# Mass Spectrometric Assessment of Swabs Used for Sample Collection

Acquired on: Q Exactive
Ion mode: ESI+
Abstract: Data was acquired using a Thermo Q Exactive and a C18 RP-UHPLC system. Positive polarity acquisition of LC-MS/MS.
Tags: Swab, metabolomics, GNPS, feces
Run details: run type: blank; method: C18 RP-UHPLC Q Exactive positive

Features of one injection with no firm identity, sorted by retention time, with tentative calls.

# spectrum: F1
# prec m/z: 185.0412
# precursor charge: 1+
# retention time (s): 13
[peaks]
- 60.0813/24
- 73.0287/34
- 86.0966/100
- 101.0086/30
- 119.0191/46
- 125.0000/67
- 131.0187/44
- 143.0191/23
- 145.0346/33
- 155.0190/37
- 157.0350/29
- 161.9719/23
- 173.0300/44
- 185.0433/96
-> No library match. No formula scored well. Fragments with one fitting formula: 73.0287 C3H5O2+.

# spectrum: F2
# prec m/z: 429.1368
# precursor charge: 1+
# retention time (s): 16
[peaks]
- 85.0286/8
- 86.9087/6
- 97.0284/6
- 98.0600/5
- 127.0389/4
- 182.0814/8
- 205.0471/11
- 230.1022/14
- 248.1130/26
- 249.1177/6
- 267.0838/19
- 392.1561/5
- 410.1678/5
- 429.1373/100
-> Ion formula C17H26NaO11+; adduct and structure open. A better scan would help confirm this.

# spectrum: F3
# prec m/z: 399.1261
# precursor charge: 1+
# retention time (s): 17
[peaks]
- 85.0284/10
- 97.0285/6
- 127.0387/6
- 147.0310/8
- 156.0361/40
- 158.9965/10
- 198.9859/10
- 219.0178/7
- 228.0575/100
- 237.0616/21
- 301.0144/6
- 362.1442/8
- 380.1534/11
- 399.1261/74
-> Ion formula C16H24NaO10+; adduct and structure open. A better scan would help confirm this. Some main peaks are unassigned, so the spectrum may be mixed.

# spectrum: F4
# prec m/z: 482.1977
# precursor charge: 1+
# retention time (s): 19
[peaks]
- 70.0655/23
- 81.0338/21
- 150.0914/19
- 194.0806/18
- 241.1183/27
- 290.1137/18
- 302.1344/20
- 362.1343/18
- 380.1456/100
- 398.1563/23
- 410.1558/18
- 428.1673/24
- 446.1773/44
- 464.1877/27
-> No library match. No formula scored well. Precursor loses H2O to 464.1877, 2 H2O to 446.1773, 3 H2O to 428.1673, C6H12O6 to 302.1344. Fragments with one fitting formula: 150.0914 C9H12NO+, 81.0338 C5H5O+, 70.0655 C4H8N+.

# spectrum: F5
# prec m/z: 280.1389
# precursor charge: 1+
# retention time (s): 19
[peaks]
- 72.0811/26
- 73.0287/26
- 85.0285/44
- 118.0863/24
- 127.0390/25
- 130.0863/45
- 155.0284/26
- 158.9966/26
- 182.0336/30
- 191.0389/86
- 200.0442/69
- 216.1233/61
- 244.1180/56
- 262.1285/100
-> Likely formula C11H21NO7 ([M+H]+, ion C11H22NO7+).
Ranked candidates for C11H21NO7 [M+H]+: CC(C)C(N)C(=O)OCC(=O)C(O)C(O)C(O)CO, p=0.20; CC(C)C(NCC(=O)C(O)C(O)C(O)CO)C(=O)O, p=0.12; N-(1-Deoxy-1-fructosyl)valine, CC(C)C(NCC1(O)OC(CO)C(O)C1O)C(=O)O, p=0.07; N-(1-deoxy-fructopyranos-1-yl)-valine betaine, CC(C)C(NCC1(O)OCC(O)C(O)C1O)C(=O)O, p=0.05; something else, p=0.56

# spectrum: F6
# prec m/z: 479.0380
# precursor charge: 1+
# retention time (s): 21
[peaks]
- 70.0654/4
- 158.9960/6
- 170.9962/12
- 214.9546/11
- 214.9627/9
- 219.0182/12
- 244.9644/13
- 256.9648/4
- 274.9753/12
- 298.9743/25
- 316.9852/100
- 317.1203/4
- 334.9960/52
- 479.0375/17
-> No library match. No formula scored well. Precursor loses C6H10O5 to 316.9852, C6H12O6 to 298.9743.

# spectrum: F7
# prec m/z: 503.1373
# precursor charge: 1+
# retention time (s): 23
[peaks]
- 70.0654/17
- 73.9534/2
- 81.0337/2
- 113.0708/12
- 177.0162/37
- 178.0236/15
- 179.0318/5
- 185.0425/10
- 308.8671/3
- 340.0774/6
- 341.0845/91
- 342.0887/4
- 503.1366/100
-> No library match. No formula scored well. Precursor loses C6H10O5 to 341.0845. Fragments with one fitting formula: 113.0708 C5H9N2O+, 70.0654 C4H8N+.

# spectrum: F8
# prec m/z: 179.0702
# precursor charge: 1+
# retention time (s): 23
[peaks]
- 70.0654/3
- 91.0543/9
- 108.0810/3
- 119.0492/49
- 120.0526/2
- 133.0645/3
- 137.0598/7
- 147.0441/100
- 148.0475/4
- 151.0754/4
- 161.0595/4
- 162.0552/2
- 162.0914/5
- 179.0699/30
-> Tentatively Methyl 4-hydroxycinnamate, COC(=O)C=Cc1ccc(O)cc1 (C10H10O3, [M+H]+). Likely class: Cinnamic acids and derivatives.
Ranked candidates for C10H10O3 [M+H]+: Methyl 4-hydroxycinnamate, COC(=O)C=Cc1ccc(O)cc1, p=0.64; methyl (2E)-3-(3-hydroxyphenyl)acrylate, COC(=O)C=Cc1cccc(O)c1, p=0.04; something else, p=0.32

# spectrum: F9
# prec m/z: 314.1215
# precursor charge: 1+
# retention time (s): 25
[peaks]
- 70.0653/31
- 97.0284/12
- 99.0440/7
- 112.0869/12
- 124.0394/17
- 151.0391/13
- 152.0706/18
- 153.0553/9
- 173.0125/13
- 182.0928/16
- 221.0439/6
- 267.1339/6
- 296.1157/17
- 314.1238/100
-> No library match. No formula scored well. Fragments with one fitting formula: 152.0706 C8H10NO2+, 124.0394 C6H6NO2+, 112.0869 C5H10N3+, 97.0284 C5H5O2+, 70.0653 C4H8N+.

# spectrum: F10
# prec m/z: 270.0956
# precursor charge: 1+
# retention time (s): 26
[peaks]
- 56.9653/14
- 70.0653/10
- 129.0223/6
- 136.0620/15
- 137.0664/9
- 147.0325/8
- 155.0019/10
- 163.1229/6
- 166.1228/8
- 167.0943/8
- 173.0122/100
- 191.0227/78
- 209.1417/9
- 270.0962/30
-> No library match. No formula scored well. Fragments with one fitting formula: 166.1228 C10H16NO+, 136.0620 C5H6N5+, 70.0653 C4H8N+.

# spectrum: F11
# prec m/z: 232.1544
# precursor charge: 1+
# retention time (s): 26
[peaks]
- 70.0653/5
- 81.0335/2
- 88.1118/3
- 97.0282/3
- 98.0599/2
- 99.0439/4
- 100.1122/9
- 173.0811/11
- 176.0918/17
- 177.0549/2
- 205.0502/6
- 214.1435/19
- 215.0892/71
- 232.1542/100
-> Ion formula probably C11H22NO4+.

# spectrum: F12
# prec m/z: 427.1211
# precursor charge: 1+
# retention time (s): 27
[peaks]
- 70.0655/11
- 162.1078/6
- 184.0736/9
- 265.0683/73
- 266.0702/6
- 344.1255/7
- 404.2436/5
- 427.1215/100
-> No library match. No formula scored well. Precursor loses C6H10O5 to 265.0683. Fragments with one fitting formula: 70.0655 C4H8N+.

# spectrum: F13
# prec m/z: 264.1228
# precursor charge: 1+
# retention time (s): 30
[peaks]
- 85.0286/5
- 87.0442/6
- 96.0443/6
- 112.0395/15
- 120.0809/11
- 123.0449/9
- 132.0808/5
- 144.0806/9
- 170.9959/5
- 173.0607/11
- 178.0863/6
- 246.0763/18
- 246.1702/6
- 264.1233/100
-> Likely formula C14H17NO4 ([M+H]+, ion C14H18NO4+).

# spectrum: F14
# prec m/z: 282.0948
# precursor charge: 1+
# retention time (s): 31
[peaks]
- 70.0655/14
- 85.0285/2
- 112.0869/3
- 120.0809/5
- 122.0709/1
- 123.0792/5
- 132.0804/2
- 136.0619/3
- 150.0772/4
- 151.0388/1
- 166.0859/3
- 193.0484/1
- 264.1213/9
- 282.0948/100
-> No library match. No formula scored well. Fragments with one fitting formula: 136.0619 C5H6N5+, 120.0809 C8H10N+, 112.0869 C5H10N3+, 85.0285 C4H5O2+, 70.0655 C4H8N+.

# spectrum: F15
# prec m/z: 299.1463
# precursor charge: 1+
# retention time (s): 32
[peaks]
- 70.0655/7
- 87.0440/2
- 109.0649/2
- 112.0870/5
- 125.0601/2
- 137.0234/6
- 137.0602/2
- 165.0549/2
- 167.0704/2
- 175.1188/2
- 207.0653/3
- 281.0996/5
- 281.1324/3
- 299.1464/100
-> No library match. No formula scored well. Fragments with one fitting formula: 112.0870 C5H10N3+, 109.0649 C7H9O+, 87.0440 C4H7O2+, 70.0655 C4H8N+.

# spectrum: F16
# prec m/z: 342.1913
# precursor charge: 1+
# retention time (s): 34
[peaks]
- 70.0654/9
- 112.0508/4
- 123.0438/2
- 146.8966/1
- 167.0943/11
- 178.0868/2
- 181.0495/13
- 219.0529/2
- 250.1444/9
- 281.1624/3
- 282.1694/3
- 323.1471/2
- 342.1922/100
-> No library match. Tentative formulas, best first: C17H28NO6+, score 0.67. Fragments with one fitting formula: 123.0438 C7H7O2+, 70.0654 C4H8N+.

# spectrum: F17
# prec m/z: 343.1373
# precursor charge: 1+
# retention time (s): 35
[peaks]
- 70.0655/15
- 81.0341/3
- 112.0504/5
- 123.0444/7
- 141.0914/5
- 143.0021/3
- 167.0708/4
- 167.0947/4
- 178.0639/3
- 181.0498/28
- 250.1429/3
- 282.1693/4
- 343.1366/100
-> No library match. No formula scored well. Fragments with one fitting formula: 167.0708 C9H11O3+, 141.0914 C8H13O2+, 123.0444 C7H7O2+, 112.0504 C4H6N3O+, 70.0655 C4H8N+.

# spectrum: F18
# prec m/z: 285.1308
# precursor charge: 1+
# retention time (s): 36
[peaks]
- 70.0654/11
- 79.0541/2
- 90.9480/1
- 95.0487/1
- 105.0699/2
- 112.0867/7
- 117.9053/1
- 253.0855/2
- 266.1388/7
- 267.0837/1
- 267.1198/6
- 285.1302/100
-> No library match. No formula scored well. Precursor loses H2O to 267.1198. Fragments with one fitting formula: 112.0867 C5H10N3+, 105.0699 C8H9+, 79.0541 C6H7+, 70.0654 C4H8N+.

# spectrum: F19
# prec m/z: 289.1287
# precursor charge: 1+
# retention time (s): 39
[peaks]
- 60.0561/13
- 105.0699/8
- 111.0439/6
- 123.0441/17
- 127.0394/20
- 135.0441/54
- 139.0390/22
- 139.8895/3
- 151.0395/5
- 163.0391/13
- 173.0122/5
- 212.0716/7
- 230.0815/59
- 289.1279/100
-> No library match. Tentative formulas, best first: C14H17N4O3+, score 0.33. Fragments with one fitting formula: 139.0390 C7H7O3+, 127.0394 C6H7O3+, 123.0441 C7H7O2+, 111.0439 C6H7O2+, 105.0699 C8H9+.

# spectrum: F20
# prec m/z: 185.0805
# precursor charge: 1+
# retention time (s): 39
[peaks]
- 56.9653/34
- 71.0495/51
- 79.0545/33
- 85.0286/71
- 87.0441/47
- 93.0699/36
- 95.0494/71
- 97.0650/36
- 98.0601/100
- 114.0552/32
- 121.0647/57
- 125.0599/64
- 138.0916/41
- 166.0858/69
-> Ion formula probably C9H13O4+.

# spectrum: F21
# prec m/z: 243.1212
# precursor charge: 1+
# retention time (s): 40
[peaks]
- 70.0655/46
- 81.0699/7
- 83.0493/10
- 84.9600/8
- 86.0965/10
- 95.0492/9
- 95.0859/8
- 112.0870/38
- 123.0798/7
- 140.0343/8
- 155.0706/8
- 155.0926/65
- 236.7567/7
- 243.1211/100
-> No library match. No formula scored well. Fragments with one fitting formula: 155.0926 C6H11N4O+, 112.0870 C5H10N3+, 86.0965 C5H12N+, 83.0493 C5H7O+, 70.0655 C4H8N+.

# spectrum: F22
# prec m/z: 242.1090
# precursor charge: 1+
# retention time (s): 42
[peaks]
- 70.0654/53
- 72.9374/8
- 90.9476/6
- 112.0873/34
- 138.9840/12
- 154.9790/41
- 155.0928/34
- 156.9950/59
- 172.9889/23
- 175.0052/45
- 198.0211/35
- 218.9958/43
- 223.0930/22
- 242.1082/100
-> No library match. No formula scored well. Fragments with one fitting formula: 155.0928 C6H11N4O+, 112.0873 C5H10N3+.

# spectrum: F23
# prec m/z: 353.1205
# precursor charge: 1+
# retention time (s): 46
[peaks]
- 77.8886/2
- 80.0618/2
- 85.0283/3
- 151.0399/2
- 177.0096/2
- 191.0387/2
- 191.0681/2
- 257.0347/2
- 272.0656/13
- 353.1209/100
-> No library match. No formula scored well. Precursor loses C6H10O5 to 191.0681. Fragments with one fitting formula: 85.0283 C4H5O2+.

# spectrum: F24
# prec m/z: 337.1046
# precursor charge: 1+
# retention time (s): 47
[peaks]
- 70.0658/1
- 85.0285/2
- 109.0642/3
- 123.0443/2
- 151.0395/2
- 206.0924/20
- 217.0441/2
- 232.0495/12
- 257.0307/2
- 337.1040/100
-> Ion formula probably C18H18NaO5+. Another ion of the same compound would help confirm this.

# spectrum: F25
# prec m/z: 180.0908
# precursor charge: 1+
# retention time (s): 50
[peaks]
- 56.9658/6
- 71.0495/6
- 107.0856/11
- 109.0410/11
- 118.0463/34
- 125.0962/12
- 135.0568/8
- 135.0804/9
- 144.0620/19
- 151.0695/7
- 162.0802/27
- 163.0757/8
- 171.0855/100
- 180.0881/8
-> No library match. No formula scored well. Precursor loses H2O to 162.0802. Fragments with one fitting formula: 135.0804 C9H11O+, 107.0856 C8H11+, 71.0495 C4H7O+.

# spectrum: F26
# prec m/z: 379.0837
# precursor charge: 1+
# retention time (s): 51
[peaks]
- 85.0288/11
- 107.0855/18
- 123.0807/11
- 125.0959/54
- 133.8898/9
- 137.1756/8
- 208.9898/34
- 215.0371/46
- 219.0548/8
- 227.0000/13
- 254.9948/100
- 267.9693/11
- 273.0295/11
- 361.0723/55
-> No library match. No formula scored well. Fragments with one fitting formula: 123.0807 C8H11O+, 107.0855 C8H11+, 85.0288 C4H5O2+.

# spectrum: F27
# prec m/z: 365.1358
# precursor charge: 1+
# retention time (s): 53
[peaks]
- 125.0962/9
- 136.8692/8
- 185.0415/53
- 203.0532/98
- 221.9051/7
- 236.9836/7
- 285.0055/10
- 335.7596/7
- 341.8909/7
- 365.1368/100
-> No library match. Tentative formulas, best first: C18H25N2O2S2+, score 0.11.

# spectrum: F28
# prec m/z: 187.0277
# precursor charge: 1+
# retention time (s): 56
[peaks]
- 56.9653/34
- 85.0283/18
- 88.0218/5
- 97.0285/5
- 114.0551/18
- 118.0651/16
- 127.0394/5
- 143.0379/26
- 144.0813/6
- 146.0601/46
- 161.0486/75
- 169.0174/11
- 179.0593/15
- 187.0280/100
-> Probably not a sample metabolite as such: calcium adduct ion, CaC7H10NONa+.

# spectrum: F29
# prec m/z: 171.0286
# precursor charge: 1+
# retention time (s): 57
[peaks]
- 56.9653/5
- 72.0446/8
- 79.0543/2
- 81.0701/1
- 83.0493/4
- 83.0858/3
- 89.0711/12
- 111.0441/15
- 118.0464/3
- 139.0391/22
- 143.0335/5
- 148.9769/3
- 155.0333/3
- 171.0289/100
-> Likely formula C7H6O5 ([M+H]+, ion C7H7O5+).
